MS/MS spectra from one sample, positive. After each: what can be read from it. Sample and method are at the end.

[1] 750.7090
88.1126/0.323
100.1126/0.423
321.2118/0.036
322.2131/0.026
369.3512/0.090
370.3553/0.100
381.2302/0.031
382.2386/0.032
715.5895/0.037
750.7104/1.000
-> By mass alone: 100.1126 C6H14N+, 88.1126 C5H14N+. Formula: undetermined. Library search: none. RT = 10.9 min

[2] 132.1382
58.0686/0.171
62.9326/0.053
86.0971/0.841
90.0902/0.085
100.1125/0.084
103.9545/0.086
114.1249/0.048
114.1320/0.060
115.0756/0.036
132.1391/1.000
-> Ion formula probably C7H18NO+. This spectrum alone may not be enough to confirm it. Estimated probability 0.83. RT = 11.0 min.
Fragment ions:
m/z 86.0971 C5H12N+ (C2H6O lost)
m/z 100.1125 C6H14N+ (CH4O lost)
m/z 132.1391 C7H18NO+ (precursor)

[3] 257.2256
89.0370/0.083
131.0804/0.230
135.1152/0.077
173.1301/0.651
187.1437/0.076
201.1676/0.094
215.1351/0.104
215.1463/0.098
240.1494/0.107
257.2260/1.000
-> Ion formula C19H29+; adduct and structure open. This scan alone may not settle the call. RT = 10.9 min

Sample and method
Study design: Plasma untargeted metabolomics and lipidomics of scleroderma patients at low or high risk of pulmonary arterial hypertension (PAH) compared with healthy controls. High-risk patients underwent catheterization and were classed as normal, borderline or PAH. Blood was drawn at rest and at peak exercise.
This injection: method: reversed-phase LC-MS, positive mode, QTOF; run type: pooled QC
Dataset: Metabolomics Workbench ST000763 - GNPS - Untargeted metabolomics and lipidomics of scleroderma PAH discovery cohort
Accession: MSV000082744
